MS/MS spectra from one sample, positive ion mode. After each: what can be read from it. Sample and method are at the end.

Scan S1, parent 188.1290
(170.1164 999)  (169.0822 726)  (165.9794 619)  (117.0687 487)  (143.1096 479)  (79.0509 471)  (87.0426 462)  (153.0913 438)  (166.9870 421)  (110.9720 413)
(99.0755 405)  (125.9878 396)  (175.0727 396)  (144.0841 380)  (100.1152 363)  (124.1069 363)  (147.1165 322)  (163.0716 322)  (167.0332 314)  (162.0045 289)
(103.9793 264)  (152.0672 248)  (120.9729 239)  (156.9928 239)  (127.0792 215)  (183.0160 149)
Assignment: Ion formula C9H18NO3+; adduct and structure open. Some main peaks are unassigned, so the spectrum may be mixed. Retention 2.7 min.

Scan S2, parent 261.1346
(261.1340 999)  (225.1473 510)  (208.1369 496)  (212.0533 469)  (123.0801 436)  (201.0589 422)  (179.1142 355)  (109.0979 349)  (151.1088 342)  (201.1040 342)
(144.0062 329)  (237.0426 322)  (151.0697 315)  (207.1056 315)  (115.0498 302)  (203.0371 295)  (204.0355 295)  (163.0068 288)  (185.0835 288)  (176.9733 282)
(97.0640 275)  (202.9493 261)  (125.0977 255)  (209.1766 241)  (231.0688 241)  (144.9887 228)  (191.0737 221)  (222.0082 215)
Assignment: Low-mass fragments fit 125.0977 C8H13O+, 115.0498 C4H7N2O2+. No confident formula. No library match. Retention 2.9 min.

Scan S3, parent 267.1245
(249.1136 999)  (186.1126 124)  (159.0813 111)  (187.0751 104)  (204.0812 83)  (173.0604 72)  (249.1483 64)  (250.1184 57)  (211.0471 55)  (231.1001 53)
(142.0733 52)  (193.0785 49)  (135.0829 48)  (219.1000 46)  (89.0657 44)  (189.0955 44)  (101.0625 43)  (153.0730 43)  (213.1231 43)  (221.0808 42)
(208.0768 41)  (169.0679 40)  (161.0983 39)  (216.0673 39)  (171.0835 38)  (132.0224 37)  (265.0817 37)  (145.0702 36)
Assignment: Best ion formula, uncertain: C14H19O5+. Confidence 0.57. Retention 2.9 min.
Assigned peaks: m/z 159.0813 C11H11O+; m/z 173.0604 C11H9O2+; m/z 187.0751 C12H11O2+; m/z 221.0808 C12H13O4+; m/z 249.1136 C14H17O4+

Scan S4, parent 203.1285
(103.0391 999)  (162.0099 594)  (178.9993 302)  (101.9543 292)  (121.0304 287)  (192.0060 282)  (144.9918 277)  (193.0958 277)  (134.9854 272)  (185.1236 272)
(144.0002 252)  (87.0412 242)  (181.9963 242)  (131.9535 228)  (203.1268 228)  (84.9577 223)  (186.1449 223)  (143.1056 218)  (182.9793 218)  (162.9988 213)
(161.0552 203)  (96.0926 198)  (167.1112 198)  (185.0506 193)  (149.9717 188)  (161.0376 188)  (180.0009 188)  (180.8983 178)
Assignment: Best ion formula, uncertain: C10H19O4+. Some main peaks are unassigned, so the spectrum may be mixed. Retention 3.0 min.

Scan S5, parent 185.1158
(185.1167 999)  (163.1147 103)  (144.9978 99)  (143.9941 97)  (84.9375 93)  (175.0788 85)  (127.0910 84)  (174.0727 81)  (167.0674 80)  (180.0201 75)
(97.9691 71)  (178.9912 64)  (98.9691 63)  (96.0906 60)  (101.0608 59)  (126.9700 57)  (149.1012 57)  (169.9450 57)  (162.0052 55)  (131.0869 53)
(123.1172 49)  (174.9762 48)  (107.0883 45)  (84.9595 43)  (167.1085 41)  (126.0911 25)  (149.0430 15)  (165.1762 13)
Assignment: Best ion formula, uncertain: C8H18NaO3+. This ion alone may not settle the call. Retention 3.0 min.

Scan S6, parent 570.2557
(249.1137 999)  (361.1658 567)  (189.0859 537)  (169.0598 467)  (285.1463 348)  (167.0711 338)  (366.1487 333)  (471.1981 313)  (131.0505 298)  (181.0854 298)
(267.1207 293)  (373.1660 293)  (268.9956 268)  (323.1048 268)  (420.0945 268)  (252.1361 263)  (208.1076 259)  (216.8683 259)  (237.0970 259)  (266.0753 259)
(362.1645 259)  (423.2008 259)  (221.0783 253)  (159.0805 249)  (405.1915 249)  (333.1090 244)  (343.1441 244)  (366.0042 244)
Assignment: Best ion formula, uncertain: C27H40NO12+. Confidence 0.57. Retention 3.0 min.
Assigned peaks: m/z 131.0505 C9H7O+; m/z 159.0805 C11H11O+; m/z 167.0711 C9H11O3+; m/z 181.0854 C10H13O3+; m/z 237.0970 C9H17O7+; m/z 249.1137 C14H17O4+; m/z 361.1658 C20H25O6+; m/z 362.1645 C12H28NO11+; m/z 373.1660 C21H25O6+; m/z 405.1915 C22H29O7+; m/z 423.2008 C22H31O8+

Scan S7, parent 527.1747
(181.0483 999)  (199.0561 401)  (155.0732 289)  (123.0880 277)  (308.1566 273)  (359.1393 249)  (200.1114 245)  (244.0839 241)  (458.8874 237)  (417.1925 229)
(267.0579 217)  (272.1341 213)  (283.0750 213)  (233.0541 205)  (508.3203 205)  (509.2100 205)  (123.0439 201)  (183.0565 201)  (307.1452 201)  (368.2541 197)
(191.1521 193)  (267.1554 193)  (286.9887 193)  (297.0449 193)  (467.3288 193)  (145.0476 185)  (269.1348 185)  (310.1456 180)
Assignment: Best ion formula, uncertain: C24H31O13+. A better scan would help confirm this. Some main peaks are unassigned, so the spectrum may be mixed. Retention 3.2 min.

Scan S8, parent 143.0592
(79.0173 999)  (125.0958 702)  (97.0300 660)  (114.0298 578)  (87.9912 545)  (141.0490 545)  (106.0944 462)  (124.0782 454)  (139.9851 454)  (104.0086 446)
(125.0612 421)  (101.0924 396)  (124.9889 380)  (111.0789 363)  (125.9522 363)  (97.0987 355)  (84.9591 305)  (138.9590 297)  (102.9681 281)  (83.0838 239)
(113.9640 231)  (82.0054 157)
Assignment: Low-mass fragments fit 97.0300 C5H5O2+. No confident formula. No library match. Retention 3.2 min.

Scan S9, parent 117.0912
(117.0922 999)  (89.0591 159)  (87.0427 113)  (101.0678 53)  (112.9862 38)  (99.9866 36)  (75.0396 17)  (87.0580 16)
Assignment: Likely formula C6H12O2 ([M+H]+, ion C6H13O2+). Retention 3.5 min.

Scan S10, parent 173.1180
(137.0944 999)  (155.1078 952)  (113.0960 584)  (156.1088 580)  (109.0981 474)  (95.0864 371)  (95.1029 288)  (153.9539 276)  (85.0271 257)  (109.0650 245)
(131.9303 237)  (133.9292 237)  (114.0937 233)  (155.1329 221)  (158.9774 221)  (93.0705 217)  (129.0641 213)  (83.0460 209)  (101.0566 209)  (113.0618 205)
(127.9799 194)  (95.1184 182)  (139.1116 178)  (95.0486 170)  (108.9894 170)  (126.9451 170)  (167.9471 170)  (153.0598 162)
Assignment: Likely formula C9H16O3 ([M+H]+, ion C9H17O3+). Retention 3.7 min.

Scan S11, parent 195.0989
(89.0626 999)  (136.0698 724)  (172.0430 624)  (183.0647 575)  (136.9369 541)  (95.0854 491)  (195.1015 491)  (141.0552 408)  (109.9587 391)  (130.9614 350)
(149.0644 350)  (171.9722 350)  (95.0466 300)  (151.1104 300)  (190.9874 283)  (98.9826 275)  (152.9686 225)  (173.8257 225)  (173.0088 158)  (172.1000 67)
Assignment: Ion formula C9H16NaO3+; adduct and structure open. This ion alone may not settle the call. Some main peaks are unassigned, so the spectrum may be mixed. Retention 3.7 min.

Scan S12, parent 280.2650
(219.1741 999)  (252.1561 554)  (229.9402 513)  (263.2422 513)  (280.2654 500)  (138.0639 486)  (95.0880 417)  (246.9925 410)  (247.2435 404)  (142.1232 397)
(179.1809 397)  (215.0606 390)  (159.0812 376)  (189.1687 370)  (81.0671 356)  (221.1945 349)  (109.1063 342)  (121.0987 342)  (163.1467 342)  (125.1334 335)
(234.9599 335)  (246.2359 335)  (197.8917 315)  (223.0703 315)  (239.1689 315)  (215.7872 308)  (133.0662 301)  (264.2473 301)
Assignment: Best ion formula, uncertain: C18H34NO+. Some main peaks are unassigned, so the spectrum may be mixed. Retention 5.9 min.

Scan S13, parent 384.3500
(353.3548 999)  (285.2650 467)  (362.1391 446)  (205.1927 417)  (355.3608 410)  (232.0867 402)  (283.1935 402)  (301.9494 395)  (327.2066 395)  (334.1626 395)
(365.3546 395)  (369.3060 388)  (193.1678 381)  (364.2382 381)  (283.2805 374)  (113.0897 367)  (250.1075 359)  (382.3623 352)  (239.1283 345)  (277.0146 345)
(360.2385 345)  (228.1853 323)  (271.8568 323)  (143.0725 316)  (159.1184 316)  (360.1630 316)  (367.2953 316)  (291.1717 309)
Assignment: Low-mass fragments fit 159.1184 C12H15+. No confident formula. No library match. Retention 5.9 min.

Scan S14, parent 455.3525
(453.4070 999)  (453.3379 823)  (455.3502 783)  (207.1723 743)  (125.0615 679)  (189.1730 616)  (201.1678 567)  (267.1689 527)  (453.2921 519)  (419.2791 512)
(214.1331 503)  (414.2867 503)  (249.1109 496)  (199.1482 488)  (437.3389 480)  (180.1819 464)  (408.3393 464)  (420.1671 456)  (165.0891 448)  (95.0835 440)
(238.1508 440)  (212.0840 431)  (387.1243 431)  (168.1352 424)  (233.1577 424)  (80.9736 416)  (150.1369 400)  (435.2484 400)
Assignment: Best ion formula, uncertain: C30H47O3+. Some main peaks are unassigned, so the spectrum may be mixed. Retention 7.1 min.

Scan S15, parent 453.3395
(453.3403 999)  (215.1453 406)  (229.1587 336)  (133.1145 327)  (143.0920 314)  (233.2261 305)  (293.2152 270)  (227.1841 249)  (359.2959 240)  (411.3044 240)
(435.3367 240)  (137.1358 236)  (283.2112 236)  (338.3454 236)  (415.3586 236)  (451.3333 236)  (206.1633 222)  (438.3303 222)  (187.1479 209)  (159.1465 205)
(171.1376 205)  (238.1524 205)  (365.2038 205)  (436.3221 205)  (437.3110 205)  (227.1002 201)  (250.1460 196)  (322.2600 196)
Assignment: Best ion formula, uncertain: C30H45O3+. Some main peaks are unassigned, so the spectrum may be mixed. Retention 7.3 min.

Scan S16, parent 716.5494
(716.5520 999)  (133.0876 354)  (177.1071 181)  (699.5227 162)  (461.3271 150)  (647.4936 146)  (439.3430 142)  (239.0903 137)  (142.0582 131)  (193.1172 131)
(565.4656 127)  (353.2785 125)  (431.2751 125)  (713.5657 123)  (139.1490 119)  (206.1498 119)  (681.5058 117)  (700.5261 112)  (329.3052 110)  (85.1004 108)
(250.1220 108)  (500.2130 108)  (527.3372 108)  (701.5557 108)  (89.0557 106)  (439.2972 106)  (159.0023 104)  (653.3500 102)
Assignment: Precursor loses NH3 to 699.5227. Low-mass fragments fit 139.1490 C10H19+, 85.1004 C6H13+. No confident formula. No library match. Retention 7.4 min.

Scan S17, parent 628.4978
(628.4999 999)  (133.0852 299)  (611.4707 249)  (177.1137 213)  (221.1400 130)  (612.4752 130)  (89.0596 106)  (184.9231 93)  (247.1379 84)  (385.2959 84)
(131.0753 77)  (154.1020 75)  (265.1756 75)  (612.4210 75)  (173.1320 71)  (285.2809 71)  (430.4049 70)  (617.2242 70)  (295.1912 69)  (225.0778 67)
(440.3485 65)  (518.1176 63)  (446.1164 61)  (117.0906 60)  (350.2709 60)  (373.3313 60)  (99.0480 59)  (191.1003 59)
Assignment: Best ion formula, uncertain: C32H70NO10+. The call may need more than this one scan. Retention 7.4 min.

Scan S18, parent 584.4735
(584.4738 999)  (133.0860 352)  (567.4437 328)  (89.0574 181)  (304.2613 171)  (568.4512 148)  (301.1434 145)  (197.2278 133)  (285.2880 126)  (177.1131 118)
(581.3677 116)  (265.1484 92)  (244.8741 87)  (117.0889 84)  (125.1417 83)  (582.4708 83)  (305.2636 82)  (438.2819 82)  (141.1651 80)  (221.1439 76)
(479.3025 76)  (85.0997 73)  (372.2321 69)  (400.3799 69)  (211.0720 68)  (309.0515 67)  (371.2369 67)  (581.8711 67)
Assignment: Tentatively CCCCCCCCCCCCCCOCCOCCOCCOCCOCCOCCOCCOCCO or a related isomer (C30H62O9, [M+NH4]+). Retention 7.5 min.

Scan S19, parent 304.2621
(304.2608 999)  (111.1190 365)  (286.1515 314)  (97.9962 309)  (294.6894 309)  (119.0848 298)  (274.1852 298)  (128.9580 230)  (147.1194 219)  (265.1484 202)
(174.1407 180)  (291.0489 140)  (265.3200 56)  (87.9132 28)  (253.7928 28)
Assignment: Ion formula C18H35NNaO+; adduct and structure open. This ion alone may not settle the call. Some main peaks are unassigned, so the spectrum may be mixed. Retention 7.5 min.

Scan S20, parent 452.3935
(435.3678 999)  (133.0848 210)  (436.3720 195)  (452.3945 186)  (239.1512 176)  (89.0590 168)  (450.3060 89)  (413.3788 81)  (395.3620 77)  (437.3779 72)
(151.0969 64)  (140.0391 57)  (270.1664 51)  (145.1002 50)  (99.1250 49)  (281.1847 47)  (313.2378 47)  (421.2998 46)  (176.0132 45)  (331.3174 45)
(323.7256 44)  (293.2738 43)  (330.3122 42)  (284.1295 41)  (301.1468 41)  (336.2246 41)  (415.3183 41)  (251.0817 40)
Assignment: Precursor loses NH3 to 435.3678. Low-mass fragments fit 89.0590 C4H9O2+. Possible markers: 89.0590 (polyethylene glycol unit). No confident formula. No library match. Retention 7.5 min.

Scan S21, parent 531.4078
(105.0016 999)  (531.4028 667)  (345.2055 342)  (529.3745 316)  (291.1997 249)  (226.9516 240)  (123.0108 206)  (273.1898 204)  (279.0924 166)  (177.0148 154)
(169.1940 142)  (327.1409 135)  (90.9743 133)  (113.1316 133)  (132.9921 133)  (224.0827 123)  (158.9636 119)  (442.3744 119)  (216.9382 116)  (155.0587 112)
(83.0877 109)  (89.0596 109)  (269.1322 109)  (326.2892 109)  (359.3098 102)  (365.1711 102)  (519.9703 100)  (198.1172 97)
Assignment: Low-mass fragments fit 113.1316 C8H17+, 89.0596 C4H9O2+. No confident formula. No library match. Retention 9.4 min.

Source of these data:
Sample origin: Homo sapiens
Acquired on: maXis
Preparation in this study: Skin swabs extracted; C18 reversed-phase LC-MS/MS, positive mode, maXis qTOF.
Method: C18 reversed-phase, positive mode, maXis
Material: skin swab
Project: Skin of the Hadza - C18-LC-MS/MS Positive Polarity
Tags: food, honey, plants, environment
